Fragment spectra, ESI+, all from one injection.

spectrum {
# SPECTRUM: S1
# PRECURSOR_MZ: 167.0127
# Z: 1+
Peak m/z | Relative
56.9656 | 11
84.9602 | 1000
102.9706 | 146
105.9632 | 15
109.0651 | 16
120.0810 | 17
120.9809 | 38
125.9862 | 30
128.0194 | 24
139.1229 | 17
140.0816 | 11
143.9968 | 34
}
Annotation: Likely inorganic or metal-containing ion. RT 9 s.

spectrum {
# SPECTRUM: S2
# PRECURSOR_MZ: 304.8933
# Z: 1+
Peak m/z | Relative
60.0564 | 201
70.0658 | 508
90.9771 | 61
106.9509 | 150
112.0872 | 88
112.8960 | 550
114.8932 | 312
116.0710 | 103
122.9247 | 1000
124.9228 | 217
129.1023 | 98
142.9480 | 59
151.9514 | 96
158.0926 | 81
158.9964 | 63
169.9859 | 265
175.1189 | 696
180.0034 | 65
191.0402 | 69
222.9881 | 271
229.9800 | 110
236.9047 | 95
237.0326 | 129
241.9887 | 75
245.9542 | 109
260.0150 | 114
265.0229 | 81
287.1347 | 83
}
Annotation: Likely inorganic or metal-containing ion. This scan alone may not settle the call. RT 13 s.

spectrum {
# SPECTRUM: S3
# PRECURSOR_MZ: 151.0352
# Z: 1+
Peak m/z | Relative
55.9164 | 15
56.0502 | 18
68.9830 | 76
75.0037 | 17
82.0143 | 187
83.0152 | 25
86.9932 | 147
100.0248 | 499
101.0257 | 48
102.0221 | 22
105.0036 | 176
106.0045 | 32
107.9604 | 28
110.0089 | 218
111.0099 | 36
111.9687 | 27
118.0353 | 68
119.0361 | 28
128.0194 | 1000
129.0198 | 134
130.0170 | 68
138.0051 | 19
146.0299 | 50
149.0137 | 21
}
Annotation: Reads as magnesium adduct ion (MgC5H7N2O2+). RT 10 s.

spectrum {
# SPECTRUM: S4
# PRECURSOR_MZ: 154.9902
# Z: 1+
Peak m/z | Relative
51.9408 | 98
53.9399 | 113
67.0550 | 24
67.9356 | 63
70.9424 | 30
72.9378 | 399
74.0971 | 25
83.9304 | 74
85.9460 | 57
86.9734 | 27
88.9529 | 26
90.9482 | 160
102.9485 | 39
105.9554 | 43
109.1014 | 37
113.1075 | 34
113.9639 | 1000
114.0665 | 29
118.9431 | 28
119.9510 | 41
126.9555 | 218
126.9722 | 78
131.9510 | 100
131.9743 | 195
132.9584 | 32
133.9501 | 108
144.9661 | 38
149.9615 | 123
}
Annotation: Likely inorganic or metal-containing ion. RT 7 s.

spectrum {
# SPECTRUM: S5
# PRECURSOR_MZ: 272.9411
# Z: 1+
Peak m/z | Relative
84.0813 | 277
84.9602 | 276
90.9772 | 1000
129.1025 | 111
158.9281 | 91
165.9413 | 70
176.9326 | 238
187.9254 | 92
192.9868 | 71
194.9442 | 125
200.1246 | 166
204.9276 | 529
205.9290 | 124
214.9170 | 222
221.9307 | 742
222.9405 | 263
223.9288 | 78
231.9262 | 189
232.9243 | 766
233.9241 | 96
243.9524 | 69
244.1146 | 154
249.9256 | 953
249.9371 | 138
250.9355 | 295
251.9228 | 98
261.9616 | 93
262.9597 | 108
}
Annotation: Likely inorganic or metal-containing ion. RT 12 s.

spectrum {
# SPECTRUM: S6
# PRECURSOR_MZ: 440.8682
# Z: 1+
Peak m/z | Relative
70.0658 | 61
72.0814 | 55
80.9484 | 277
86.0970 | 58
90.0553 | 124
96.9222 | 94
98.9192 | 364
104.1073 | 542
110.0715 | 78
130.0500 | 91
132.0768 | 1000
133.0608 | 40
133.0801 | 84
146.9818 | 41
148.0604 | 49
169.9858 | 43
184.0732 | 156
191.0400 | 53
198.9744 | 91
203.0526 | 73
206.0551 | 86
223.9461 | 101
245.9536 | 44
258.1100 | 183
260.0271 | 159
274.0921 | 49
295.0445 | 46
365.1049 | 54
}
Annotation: Likely inorganic or metal-containing ion. This scan alone may not settle the call. RT 15 s.

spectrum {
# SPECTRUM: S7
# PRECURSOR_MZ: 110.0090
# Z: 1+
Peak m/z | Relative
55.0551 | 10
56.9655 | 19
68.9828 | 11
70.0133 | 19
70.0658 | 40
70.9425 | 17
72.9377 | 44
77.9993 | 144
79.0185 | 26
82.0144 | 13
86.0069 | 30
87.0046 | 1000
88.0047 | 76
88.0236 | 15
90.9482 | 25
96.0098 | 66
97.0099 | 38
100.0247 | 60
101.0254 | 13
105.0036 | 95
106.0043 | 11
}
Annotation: Reads as magnesium adduct ion (MgC3H4NO2+). RT 6 s.

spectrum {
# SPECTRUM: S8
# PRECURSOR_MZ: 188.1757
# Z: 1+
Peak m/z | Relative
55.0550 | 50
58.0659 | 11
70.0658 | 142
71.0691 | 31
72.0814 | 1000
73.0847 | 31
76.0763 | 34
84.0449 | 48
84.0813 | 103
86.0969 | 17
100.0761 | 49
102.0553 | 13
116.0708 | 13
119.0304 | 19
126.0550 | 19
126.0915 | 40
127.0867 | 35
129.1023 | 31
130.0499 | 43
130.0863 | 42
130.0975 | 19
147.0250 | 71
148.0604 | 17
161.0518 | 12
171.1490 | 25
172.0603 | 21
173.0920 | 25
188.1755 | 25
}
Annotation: [M+H]+ of C9H21N3O; best candidate, uncertain: N1-Acetylspermidine, CC(=O)NCCCNCCCCN. Likely class: Carboximidic acids and derivatives. RT 14 s.
Structure candidates for C9H21N3O [M+H]+, most likely first: N1-Acetylspermidine, CC(=O)NCCCNCCCCN: 58%; N8-Acetylspermidine, CC(=O)NCCCCNCCCN: 3%; other: 39%
Annotated peaks: m/z 55.0550 C4H7+; m/z 70.0658 C4H8N+; m/z 72.0814 C4H10N+; m/z 84.0449 C4H6NO+; m/z 84.0813 C5H10N+; m/z 100.0761 C5H10NO+ (C4H12N2 lost); m/z 188.1755 C9H22N3O+ precursor

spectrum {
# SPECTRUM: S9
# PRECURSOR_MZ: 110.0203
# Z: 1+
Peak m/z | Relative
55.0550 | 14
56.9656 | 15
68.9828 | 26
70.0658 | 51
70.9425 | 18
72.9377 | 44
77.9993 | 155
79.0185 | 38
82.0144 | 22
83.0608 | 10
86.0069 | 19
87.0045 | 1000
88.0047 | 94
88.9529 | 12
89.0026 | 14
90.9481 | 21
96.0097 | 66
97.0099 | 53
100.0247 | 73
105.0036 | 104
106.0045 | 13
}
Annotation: Reads as magnesium adduct ion (MgC2H4N3O+). RT 8 s.

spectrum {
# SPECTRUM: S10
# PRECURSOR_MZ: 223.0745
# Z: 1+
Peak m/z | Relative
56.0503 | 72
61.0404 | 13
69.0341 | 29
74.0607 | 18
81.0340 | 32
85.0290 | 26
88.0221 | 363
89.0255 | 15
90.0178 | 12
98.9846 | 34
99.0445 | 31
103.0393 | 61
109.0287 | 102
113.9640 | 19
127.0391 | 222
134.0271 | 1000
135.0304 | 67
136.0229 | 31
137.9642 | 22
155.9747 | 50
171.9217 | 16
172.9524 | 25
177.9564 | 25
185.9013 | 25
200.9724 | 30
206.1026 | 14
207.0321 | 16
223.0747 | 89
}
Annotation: [M+H]+ of C7H14N2O4S, probably Cystathionine, NC(CCSCC(N)C(=O)O)C(=O)O. Likely class: Carboxylic acids and derivatives. RT 17 s.
Structure candidates for C7H14N2O4S [M+H]+, most likely first: Cystathionine, NC(CCSCC(N)C(=O)O)C(=O)O: 83%; other: 17%
Annotated peaks: m/z 56.0503 C3H6N+; m/z 88.0221 C3H6NS+; m/z 103.0393 C4H7O3+; m/z 109.0287 C6H5O2+; m/z 127.0391 C6H7O3+ (CH8N2OS lost); m/z 134.0271 C4H8NO2S+ (C3H7NO2 lost); m/z 223.0747 C7H15N2O4S+ precursor

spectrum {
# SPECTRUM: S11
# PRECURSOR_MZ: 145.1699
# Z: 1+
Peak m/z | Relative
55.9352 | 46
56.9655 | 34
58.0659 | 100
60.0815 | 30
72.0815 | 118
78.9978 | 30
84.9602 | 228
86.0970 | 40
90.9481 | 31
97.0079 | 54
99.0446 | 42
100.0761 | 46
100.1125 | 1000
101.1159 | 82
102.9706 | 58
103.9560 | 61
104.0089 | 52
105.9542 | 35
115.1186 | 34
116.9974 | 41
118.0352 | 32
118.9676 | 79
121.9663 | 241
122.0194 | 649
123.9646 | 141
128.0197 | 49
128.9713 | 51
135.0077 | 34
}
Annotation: C8H21N2+; most likely C8H20N2 as [M+H]+. No structure assigned. RT 6 s.

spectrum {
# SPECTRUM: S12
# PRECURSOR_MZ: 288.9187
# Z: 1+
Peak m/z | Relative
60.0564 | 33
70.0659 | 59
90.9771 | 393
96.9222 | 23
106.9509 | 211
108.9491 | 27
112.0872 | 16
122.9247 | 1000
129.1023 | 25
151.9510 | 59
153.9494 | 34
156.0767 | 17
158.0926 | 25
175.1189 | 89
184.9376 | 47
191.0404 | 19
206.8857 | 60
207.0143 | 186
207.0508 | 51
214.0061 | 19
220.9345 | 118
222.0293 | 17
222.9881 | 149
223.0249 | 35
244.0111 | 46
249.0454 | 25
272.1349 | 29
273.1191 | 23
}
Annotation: Likely inorganic or metal-containing ion. RT 13 s.

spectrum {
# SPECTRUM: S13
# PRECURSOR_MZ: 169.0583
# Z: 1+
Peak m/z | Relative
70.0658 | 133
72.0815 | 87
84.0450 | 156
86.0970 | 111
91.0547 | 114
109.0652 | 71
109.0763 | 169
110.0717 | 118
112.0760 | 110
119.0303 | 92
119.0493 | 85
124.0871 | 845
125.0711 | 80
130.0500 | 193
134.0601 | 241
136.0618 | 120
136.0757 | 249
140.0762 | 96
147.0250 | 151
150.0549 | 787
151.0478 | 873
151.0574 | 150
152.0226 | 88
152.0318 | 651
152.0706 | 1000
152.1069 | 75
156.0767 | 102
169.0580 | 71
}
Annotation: The ion is C5H10N2NaO3+. Much of the strong signal is not assigned to this ion. RT 15 s.

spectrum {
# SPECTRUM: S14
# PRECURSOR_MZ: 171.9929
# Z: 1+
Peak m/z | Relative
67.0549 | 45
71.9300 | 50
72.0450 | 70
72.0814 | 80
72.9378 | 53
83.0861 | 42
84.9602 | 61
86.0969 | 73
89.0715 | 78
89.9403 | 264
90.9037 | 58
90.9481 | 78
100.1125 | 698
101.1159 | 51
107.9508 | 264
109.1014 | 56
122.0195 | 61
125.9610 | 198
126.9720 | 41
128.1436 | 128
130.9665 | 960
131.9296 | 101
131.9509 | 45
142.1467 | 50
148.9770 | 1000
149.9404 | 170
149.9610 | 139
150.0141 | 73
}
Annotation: Likely inorganic or metal-containing ion. RT 12 s.

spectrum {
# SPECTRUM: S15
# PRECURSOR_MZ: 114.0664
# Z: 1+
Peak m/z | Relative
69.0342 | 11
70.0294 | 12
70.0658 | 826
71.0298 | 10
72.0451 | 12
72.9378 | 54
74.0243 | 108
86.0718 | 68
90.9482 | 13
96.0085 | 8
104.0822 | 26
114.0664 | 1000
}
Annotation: The ion is C4H8N3O+. RT 15 s.

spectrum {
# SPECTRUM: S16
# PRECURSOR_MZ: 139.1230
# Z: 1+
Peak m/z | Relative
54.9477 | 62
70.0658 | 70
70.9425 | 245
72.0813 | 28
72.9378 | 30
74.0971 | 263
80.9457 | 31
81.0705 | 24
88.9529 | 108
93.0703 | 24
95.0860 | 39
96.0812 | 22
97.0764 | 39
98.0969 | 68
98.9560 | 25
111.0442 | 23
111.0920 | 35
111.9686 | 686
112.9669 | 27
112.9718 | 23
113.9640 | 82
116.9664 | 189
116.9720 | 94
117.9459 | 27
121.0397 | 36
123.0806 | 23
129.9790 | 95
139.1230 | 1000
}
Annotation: Tentative composition C8H15N2+. Another ion of the same compound would help confirm this. RT 5 s.

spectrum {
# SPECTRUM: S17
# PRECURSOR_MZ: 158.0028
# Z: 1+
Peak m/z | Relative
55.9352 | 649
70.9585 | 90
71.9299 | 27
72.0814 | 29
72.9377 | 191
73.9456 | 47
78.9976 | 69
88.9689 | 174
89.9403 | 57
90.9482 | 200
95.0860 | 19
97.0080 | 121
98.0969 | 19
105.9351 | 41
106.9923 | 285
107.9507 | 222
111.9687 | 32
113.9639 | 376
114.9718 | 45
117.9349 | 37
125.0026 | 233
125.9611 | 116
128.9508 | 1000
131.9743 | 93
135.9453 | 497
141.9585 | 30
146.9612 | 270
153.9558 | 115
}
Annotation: Likely inorganic or metal-containing ion. RT 5 s.

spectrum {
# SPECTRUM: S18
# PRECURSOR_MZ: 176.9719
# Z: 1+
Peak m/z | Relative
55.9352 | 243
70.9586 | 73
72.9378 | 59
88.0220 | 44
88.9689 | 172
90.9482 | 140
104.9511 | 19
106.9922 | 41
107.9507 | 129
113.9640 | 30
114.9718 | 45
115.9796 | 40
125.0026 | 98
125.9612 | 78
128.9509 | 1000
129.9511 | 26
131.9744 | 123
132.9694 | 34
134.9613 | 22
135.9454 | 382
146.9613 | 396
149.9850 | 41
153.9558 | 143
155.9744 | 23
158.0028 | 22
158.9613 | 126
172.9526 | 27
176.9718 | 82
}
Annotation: Likely inorganic or metal-containing ion. RT 6 s.

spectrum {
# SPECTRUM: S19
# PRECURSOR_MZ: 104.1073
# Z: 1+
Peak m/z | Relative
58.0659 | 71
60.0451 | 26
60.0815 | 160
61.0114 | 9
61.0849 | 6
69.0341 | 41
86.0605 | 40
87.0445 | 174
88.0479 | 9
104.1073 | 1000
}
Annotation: The ion is C5H14NO+. Likely class: Organonitrogen compounds. RT 15 s.
Annotated peaks: m/z 58.0659 C3H8N+ (C2H6O lost); m/z 60.0451 C2H6NO+ (C3H8 lost); m/z 60.0815 C3H10N+ (C2H4O lost); m/z 104.1073 C5H14NO+ precursor

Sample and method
Source: Homo sapiens
Mass spectrometer: Q Exactive
Study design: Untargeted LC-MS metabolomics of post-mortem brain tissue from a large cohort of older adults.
Material: brain tissue
Data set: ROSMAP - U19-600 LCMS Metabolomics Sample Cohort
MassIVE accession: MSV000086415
